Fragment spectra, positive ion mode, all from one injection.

dict(SpectrumId=1, Pepmass=452.3948, Z="1+", mz_values=[239.1491, 89.0598, 133.0859, 452.3981, 177.1119, 151.0969, 407.3403, 371.1618, 368.8080, 325.6627, 195.1219, 236.0453, 147.1154, 114.0282, 81.0705, 271.3323, 114.0790], intensity_values=[1000, 438, 435, 88, 73, 69, 45, 40, 32, 30, 30, 27, 26, 24, 24, 23, 23], ion=["C10H23O6+", "", "", "C24H54NO6+ precursor", "", "C6H15O4+", "", "", "", "", "", "", "", "", "", "", ""])
Result: [M+NH4]+ of C24H50O6; probably CCCCCCCCCCCCCCOCCOCCOCCOCCOCCO or a near isomer. Likely class: Organooxygen compounds. Eluted at 656 s.
Possible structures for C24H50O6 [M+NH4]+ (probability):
- CCCCCCCCCCCCCCOCCOCCOCCOCCOCCO 0.73
- not listed 0.27

dict(SpectrumId=2, Pepmass=363.3106, mz_values=[89.0598, 195.1228, 133.0859, 107.0704, 151.0966, 177.1126, 348.0541, 281.1533, 151.8284, 84.8869], intensity_values=[1000, 600, 516, 98, 89, 72, 37, 36, 23, 21], ion=["", "C8H19O5+", "", "C4H11O3+", "C6H15O4+", "", "", "", "", ""])
Result: [M+H]+ of C20H42O5; a weak lead is 3,6,9,12-Tetraoxatetracosan-1-ol, CCCCCCCCCCCCOCCOCCOCCOCCO or something close to it. Likely class: Organooxygen compounds. Eluted at 656 s.
Possible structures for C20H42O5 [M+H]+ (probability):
- 3,6,9,12-Tetraoxatetracosan-1-ol, CCCCCCCCCCCCOCCOCCOCCOCCO 0.50
- 2-[2-[2-(2-dodecan-2-yloxyethoxy)ethoxy]ethoxy]ethanol, CCCCCCCCCCC(C)OCCOCCOCCOCCO 0.08
- not listed 0.42

dict(SpectrumId=3, Pepmass=537.5353, Z="1+", mz_values=[282.2794, 281.2955, 299.3059, 537.5347, 299.0622, 300.0627], intensity_values=[1000, 299, 211, 87, 26, 22], ion=["C18H36NO+", "C18H37N2+", "C18H39N2O+", "C34H69N2O2+ precursor", "", ""])
Result: [M+H]+ of C34H68N2O2; probably N-[2-(hexadecanoylamino)ethyl]hexadecanamide, CCCCCCCCCCCCCCCC(=O)NCCNC(=O)CCCCCCCCCCCCCCC or a near isomer. Eluted at 662 s.
Possible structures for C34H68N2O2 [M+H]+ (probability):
- N-[2-(hexadecanoylamino)ethyl]hexadecanamide, CCCCCCCCCCCCCCCC(=O)NCCNC(=O)CCCCCCCCCCCCCCC 0.73
- 2-hexyl-N-[2-(2-hexyldecanoylamino)ethyl]decanamide, CCCCCCCCC(CCCCCC)C(=O)NCCNC(=O)C(CCCCCC)CCCCCCCC 0.04
- not listed 0.23

dict(SpectrumId=4, Pepmass=600.4682, Z="1+", mz_values=[89.0598, 133.0860, 415.2537, 177.1122, 87.0442, 131.0704, 221.1387, 327.2014, 283.1745], intensity_values=[1000, 671, 204, 170, 47, 27, 27, 24, 23], ion=["C4H9O2+", "C6H13O3+", "C18H39O10+", "C8H17O4+", "C4H7O2+", "", "", "", ""])
Result: [M+NH4]+ of C30H62O10; probably Polidocanol, CCCCCCCCCCCCOCCOCCOCCOCCOCCOCCOCCOCCOCCO or a near isomer. Likely class: Organooxygen compounds. Eluted at 650 s.
Possible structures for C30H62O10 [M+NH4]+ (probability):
- Polidocanol, CCCCCCCCCCCCOCCOCCOCCOCCOCCOCCOCCOCCOCCO 0.86
- not listed 0.14

dict(SpectrumId=5, Pepmass=445.4000, Z="1+", mz_values=[336.3264, 319.2995, 95.0856, 301.2894, 382.3331, 81.0705, 385.1802, 97.1016, 109.1015, 121.1013, 83.0858, 123.1172, 135.1169, 212.2023, 111.1169, 354.3375, 107.0858, 133.1019], intensity_values=[1000, 756, 276, 235, 191, 187, 183, 151, 140, 111, 101, 100, 84, 76, 75, 68, 62, 60], ion=["C22H42NO+", "C22H39O+", "C7H11+", "C22H37+", "C23H44NO3+", "C6H9+", "", "C7H13+", "C8H13+", "C9H13+", "C6H11+", "C9H15+", "C10H15+", "", "C8H15+", "C22H44NO2+", "C8H11+", "C10H13+"])
Result: Ion formula probably C25H53N2O4+. This ion alone may not settle the call. Eluted at 644 s.

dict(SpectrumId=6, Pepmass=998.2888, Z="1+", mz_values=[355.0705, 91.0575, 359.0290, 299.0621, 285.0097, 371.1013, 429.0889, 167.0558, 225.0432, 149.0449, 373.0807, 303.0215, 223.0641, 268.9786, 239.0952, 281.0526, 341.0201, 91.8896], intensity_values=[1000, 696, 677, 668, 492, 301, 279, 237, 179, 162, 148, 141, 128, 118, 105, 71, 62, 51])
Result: Reads as siloxane background ion. Eluted at 664 s.

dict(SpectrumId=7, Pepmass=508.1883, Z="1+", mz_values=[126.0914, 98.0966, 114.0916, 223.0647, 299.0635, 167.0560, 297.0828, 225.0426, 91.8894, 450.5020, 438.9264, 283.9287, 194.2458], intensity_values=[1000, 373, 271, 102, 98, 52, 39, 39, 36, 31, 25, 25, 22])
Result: Reads as siloxane background ion. This scan alone may not settle the call. Eluted at 659 s.

dict(SpectrumId=8, Pepmass=658.5101, mz_values=[89.0599, 133.0860, 177.1123, 459.2801, 87.0443, 221.1385, 658.5095, 131.0704, 283.1759], intensity_values=[1000, 675, 186, 174, 81, 33, 31, 28, 21], ion=["C4H9O2+", "C6H13O3+", "C8H17O4+", "C20H43O11+", "C4H7O2+", "", "C33H72NO11+ precursor", "", ""])
Result: C33H72NO11+; most likely C33H68O11 as [M+NH4]+. No structure assigned. Eluted at 664 s.
Possible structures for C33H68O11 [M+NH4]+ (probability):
- C13-Alcohol-10-ethoxylate, CCCCCCCCCCCCCOCCOCCOCCOCCOCCOCCOCCOCCOCCOCCO 0.23
- CCCCCCCCCCCC(C)OCCOCCOCCOCCOCCOCCOCCOCCOCCOCCO 0.20
- CC(C)CCCCCCCCCCOCCOCCOCCOCCOCCOCCOCCOCCOCCOCCO 0.05
- not listed 0.52

dict(SpectrumId=9, Pepmass=556.4419, Z="1+", mz_values=[89.0598, 133.0860, 371.2277, 177.1124, 158.1178, 283.1759, 327.1996, 85.1014, 131.0706, 539.4140, 87.0444, 257.2476, 239.1480, 111.1171, 371.2672, 221.1395, 339.2941], intensity_values=[1000, 715, 292, 188, 43, 42, 42, 40, 39, 37, 36, 34, 31, 26, 23, 23, 21], ion=["C4H9O2+", "C6H13O3+", "C16H35O9+", "C8H17O4+", "C8H16NO2+", "C12H27O7+", "", "C6H13+", "", "", "", "", "", "", "", "", ""])
Result: [M+NH4]+ of C28H58O9; probably Octaethylene glycol monododecyl ether, CCCCCCCCCCCCOCCOCCOCCOCCOCCOCCOCCOCCO or a near isomer. Eluted at 657 s.
Possible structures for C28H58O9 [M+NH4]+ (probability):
- Octaethylene glycol monododecyl ether, CCCCCCCCCCCCOCCOCCOCCOCCOCCOCCOCCOCCO 0.73
- not listed 0.27

dict(SpectrumId=10, Pepmass=336.3109, Z="1+", mz_values=[151.0966, 89.0598, 133.0860, 107.0704], intensity_values=[1000, 770, 143, 52], ion=["C6H15O4+", "", "", "C4H11O3+"])
Result: [M+NH4]+ of C18H38O4; probably Triethylene Glycol Monododecyl Ether, CCCCCCCCCCCCOCCOCCOCCO or a near isomer. Likely class: Organooxygen compounds. Eluted at 656 s.
Possible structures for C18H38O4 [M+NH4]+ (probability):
- Triethylene Glycol Monododecyl Ether, CCCCCCCCCCCCOCCOCCOCCO 0.71
- 2-[2-[2-(10-methylundecoxy)ethoxy]ethoxy]ethanol, CC(C)CCCCCCCCCOCCOCCOCCO 0.06
- 2-[2-[2-(3-methylundecoxy)ethoxy]ethoxy]ethanol, CCCCCCCCC(C)CCOCCOCCOCCO 0.05
- 2-[2-[2-(9-methylundecoxy)ethoxy]ethoxy]ethanol, CCC(C)CCCCCCCCOCCOCCOCCO 0.04
- 2-[2-[2-(5-methylundecoxy)ethoxy]ethoxy]ethanol, CCCCCCC(C)CCCCOCCOCCOCCO 0.03
- not listed 0.11

dict(SpectrumId=11, Pepmass=408.3686, Z="1+", mz_values=[195.1229, 89.0599, 133.0860, 408.3702, 363.1971, 177.1122, 151.0967, 91.8910, 107.0703, 91.8860, 363.3130], intensity_values=[1000, 438, 309, 125, 78, 65, 60, 29, 26, 24, 24], ion=["C8H19O5+", "", "", "C22H50NO5+ precursor", "", "", "C6H15O4+", "", "", "", ""])
Result: C22H50NO5+; most likely C22H46O5 as [M+NH4]+. No structure assigned. Likely class: Organooxygen compounds. Eluted at 655 s.
Possible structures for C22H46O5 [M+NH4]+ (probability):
- 2-[2-[2-(2-tetradecoxyethoxy)ethoxy]ethoxy]ethanol, CCCCCCCCCCCCCCOCCOCCOCCOCCO 0.30
- CCCCCCCCCCCCC(C)OCCOCCOCCOCCO (in silico) 0.03
- not listed 0.67

dict(SpectrumId=12, Pepmass=582.5936, Z="1+", mz_values=[282.2794, 281.2954, 299.3059, 537.5358], intensity_values=[1000, 310, 235, 205], ion=["C18H36NO+", "C18H37N2+", "C18H39N2O+", "C34H69N2O2+"])
Result: C36H76N3O2+; most likely C36H72N2O2 as [M+NH4]+. No structure assigned. Eluted at 649 s.
Possible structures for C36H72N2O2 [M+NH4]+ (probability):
- N-[2-(hexadecanoylamino)ethyl]octadecanamide, CCCCCCCCCCCCCCCCCC(=O)NCCNC(=O)CCCCCCCCCCCCCCC 0.62
- not listed 0.38

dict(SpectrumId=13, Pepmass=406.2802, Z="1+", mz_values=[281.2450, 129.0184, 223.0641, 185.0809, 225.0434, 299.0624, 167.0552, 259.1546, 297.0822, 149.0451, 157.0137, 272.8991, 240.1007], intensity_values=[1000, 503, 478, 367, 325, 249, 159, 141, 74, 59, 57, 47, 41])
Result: Reads as siloxane background ion. Eluted at 637 s.

dict(SpectrumId=14, Pepmass=746.5626, Z="1+", mz_values=[89.0598, 133.0860, 177.1121, 87.0443, 547.3326, 107.0705, 221.1384, 175.0966, 746.5629, 131.0702, 117.0913, 353.2152, 283.1754], intensity_values=[1000, 694, 171, 109, 87, 35, 33, 32, 32, 28, 27, 24, 23], ion=["C4H9O2+", "C6H13O3+", "C8H17O4+", "C4H7O2+", "C24H51O13+", "", "", "", "C37H80NO13+ precursor", "", "", "", ""])
Result: Ion formula probably C37H80NO13+. Eluted at 663 s.
Possible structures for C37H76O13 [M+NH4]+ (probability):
- CCCCCCCCCCCCCOCCOCCOCCOCCOCCOCCOCCOCCOCCOCCOCCOCCO 0.16
- CCCCCCCCCCCC(C)OCCOCCOCCOCCOCCOCCOCCOCCOCCOCCOCCOCCO (in silico) 0.06
- not listed 0.78

dict(SpectrumId=15, Pepmass=468.3896, Z="1+", mz_values=[89.0598, 283.1753, 133.0860, 177.1122, 195.1227, 239.1489, 87.0441, 107.0703], intensity_values=[1000, 633, 626, 186, 46, 38, 22, 20], ion=["", "C12H27O7+", "", "", "C8H19O5+", "", "", ""])
Result: C24H54NO7+; most likely C24H50O7 as [M+NH4]+. No structure assigned. Eluted at 653 s.
Possible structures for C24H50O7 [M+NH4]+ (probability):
- Hexaethylene glycol monododecyl ether, CCCCCCCCCCCCOCCOCCOCCOCCOCCOCCO 0.38
- CCCCCCCCCCC(C)OCCOCCOCCOCCOCCOCCO (in silico) 0.05
- not listed 0.57

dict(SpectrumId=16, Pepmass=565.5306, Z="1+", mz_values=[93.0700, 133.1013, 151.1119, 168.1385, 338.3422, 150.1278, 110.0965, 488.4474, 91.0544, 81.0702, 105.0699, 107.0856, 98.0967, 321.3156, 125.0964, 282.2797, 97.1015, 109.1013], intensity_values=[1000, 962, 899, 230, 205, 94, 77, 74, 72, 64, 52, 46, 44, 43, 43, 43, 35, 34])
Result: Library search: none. Tentative formulas, best first: C35H69N2O3+ (score 0.73, explains 100%). If right, neutral C35H68N2O3, [M+H]+. If C35H69N2O3+: peaks explained: 488.4474 C32H58NO2+, 338.3422 C22H44NO+, 321.3156 C22H41O+, 282.2797 C18H36NO+, 168.1385 C10H18NO+, 151.1119 C10H15O+, 150.1278 C10H16N+, 133.1013 C10H13+, 125.0964 C8H13O+, 110.0965 C7H12N+, 107.0856 C8H11+, 105.0699 C8H9+, 98.0967 C6H12N+, 93.0700 C7H9+, 91.0544 C7H7+, 81.0702 C6H9+. Eluted at 665 s.

dict(SpectrumId=17, Pepmass=364.3423, Z="1+", mz_values=[151.0965, 89.0598, 133.0859, 195.1226, 201.1126, 196.1257, 107.0705, 90.0628, 101.0595, 282.1568, 109.0052], intensity_values=[1000, 639, 218, 96, 88, 61, 45, 44, 38, 31, 27], ion=["C6H15O4+", "", "", "", "", "", "C4H11O3+", "", "", "", ""])
Result: [M+NH4]+ of C20H42O4; a weak lead is 2-[2-(2-tetradecoxyethoxy)ethoxy]ethanol, CCCCCCCCCCCCCCOCCOCCOCCO or something close to it. Likely class: Organooxygen compounds. Eluted at 655 s.
Possible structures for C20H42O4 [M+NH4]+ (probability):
- 2-[2-(2-tetradecoxyethoxy)ethoxy]ethanol, CCCCCCCCCCCCCCOCCOCCOCCO 0.50
- 2-[2-(2-tetradecan-2-yloxyethoxy)ethoxy]ethanol, CCCCCCCCCCCCC(C)OCCOCCOCCO 0.05
- not listed 0.45

dict(SpectrumId=18, Pepmass=537.5354, Z="1+", mz_values=[282.2793, 281.2953, 299.3058, 537.5356], intensity_values=[1000, 304, 230, 96], ion=["C18H36NO+", "C18H37N2+", "C18H39N2O+", "C34H69N2O2+ precursor"])
Result: [M+H]+ of C34H68N2O2; probably N-[2-(hexadecanoylamino)ethyl]hexadecanamide, CCCCCCCCCCCCCCCC(=O)NCCNC(=O)CCCCCCCCCCCCCCC or a near isomer. Eluted at 634 s.
Possible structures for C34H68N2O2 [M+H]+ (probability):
- N-[2-(hexadecanoylamino)ethyl]hexadecanamide, CCCCCCCCCCCCCCCC(=O)NCCNC(=O)CCCCCCCCCCCCCCC 0.73
- 2-hexyl-N-[2-(2-hexyldecanoylamino)ethyl]decanamide, CCCCCCCCC(CCCCCC)C(=O)NCCNC(=O)C(CCCCCC)CCCCCCCC 0.04
- not listed 0.23

dict(SpectrumId=19, Pepmass=702.5365, Z="1+", mz_values=[89.0598, 133.0860, 177.1123, 503.3071, 87.0442, 221.1386, 131.0702, 702.5328], intensity_values=[1000, 637, 185, 120, 98, 27, 27, 26], ion=["C4H9O2+", "C6H13O3+", "C8H17O4+", "C22H47O12+", "C4H7O2+", "", "", "C35H76NO12+ precursor"])
Result: Ion formula probably C35H76NO12+. Eluted at 663 s.
Possible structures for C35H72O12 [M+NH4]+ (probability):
- CCCCCCCCCCCCCOCCOCCOCCOCCOCCOCCOCCOCCOCCOCCOCCO 0.41
- not listed 0.59

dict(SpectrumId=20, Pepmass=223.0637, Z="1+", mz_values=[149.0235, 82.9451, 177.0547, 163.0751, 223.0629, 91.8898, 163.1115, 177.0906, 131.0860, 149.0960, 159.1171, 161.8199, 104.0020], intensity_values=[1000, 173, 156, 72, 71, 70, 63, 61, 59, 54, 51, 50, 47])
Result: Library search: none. No confident formula. Low-mass fragments fit 131.0860 C10H11+. Eluted at 637 s.

dict(SpectrumId=21, Pepmass=732.5470, Z="1+", mz_values=[89.0598, 133.0860, 177.1122, 547.3314, 87.0444, 221.1381, 283.1764, 131.0698, 732.5469, 107.0705], intensity_values=[1000, 800, 209, 147, 110, 38, 28, 28, 28, 26], ion=["C4H9O2+", "C6H13O3+", "C8H17O4+", "C24H51O13+", "C4H7O2+", "", "", "", "C36H78NO13+ precursor", ""])
Result: [M+NH4]+ of C36H74O13; a weak lead is CCCCCCCCCCCCOCCOCCOCCOCCOCCOCCOCCOCCOCCOCCOCCOCCO or something close to it. Eluted at 648 s.
Possible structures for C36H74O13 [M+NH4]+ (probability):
- CCCCCCCCCCCCOCCOCCOCCOCCOCCOCCOCCOCCOCCOCCOCCOCCO 0.58
- CCCCCCCCCCCCC(O)COCCOCCOCCOCCOCCOCCOCCOCCOCCOCCOCCO 0.03
- not listed 0.39

dict(SpectrumId=22, Pepmass=356.2797, Z="1+", mz_values=[227.1280, 121.0649, 165.0912, 89.0599, 133.0860, 93.0701, 139.0753, 209.1175, 328.2279, 95.0493, 147.0804, 303.1607, 339.1456, 321.1332, 293.1384, 321.1684], intensity_values=[1000, 604, 425, 233, 165, 76, 58, 39, 30, 30, 28, 27, 26, 25, 23, 22], ion=["C12H19O4+", "C8H9O+", "C10H13O2+", "", "", "C7H9+", "C8H11O2+", "", "", "", "", "", "", "", "", ""])
Result: Tentatively CC(C)(C)CC(C)(C)c1ccc(OCCOCCOCCO)cc1 (C20H34O4, [M+NH4]+). Eluted at 631 s.
Possible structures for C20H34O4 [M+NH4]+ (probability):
- CC(C)(C)CC(C)(C)c1ccc(OCCOCCOCCO)cc1 0.63
- CCCCCC(C)(C)c1ccc(OCCOCCOCCO)cc1 0.06
- not listed 0.31

dict(SpectrumId=23, Pepmass=424.3634, Z="1+", mz_values=[89.0598, 239.1491, 133.0860, 177.1122, 151.0968, 195.1230, 107.0704], intensity_values=[1000, 814, 693, 107, 65, 51, 28], ion=["", "C10H23O6+", "", "", "C6H15O4+", "C8H19O5+", ""])
Result: [M+NH4]+ of C22H46O6; probably Laureth-5, CCCCCCCCCCCCOCCOCCOCCOCCOCCO or a near isomer. Likely class: Organooxygen compounds. Eluted at 653 s.
Possible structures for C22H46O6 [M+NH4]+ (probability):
- Laureth-5, CCCCCCCCCCCCOCCOCCOCCOCCOCCO 0.49
- CCCCCCCCCCC(C)OCCOCCOCCOCCOCCO 0.17
- CCCCCCCCCC(CC)OCCOCCOCCOCCOCCO 0.09
- CCCCCCCC(CCCC)OCCOCCOCCOCCOCCO 0.04
- not listed 0.21

dict(SpectrumId=24, Pepmass=473.3950, Z="1+", mz_values=[336.3265, 319.2999, 354.3365, 95.0857, 301.2888, 109.1013, 97.1014, 83.0856, 382.3311, 348.3461, 111.1171, 81.0701, 121.1012, 161.1318, 428.3374, 123.1167, 355.3204, 125.0968], intensity_values=[1000, 601, 283, 218, 207, 186, 180, 157, 156, 115, 105, 102, 89, 81, 81, 78, 66, 64], ion=["C22H42NO+", "", "C22H44NO2+", "C7H11+", "", "C8H13+", "C7H13+", "C6H11+", "C23H44NO3+", "", "C8H15+", "C6H9+", "C9H13+", "C12H17+", "C24H46NO5+", "C9H15+", "C22H43O3+", "C8H13O+"])
Result: Ion formula probably C26H53N2O5+. This ion alone may not settle the call. Eluted at 657 s.

dict(SpectrumId=25, Pepmass=380.3374, Z="1+", mz_values=[195.1228, 89.0598, 133.0860, 151.0966, 177.1123, 107.0704, 380.3338], intensity_values=[1000, 787, 447, 82, 80, 74, 20], ion=["C8H19O5+", "", "", "C6H15O4+", "", "C4H11O3+", "C20H46NO5+ precursor"])
Result: [M+NH4]+ of C20H42O5; a weak lead is 3,6,9,12-Tetraoxatetracosan-1-ol, CCCCCCCCCCCCOCCOCCOCCOCCO or something close to it. Likely class: Organooxygen compounds. Eluted at 655 s.
Possible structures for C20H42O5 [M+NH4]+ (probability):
- 3,6,9,12-Tetraoxatetracosan-1-ol, CCCCCCCCCCCCOCCOCCOCCOCCO 0.69
- 2-[2-[2-(2-dodecan-2-yloxyethoxy)ethoxy]ethoxy]ethanol, CCCCCCCCCCC(C)OCCOCCOCCOCCO 0.09
- 2-[2-[2-(2-dodecan-3-yloxyethoxy)ethoxy]ethoxy]ethanol, CCCCCCCCCC(CC)OCCOCCOCCOCCO 0.06
- not listed 0.16

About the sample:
Instrument: Q Exactive
Study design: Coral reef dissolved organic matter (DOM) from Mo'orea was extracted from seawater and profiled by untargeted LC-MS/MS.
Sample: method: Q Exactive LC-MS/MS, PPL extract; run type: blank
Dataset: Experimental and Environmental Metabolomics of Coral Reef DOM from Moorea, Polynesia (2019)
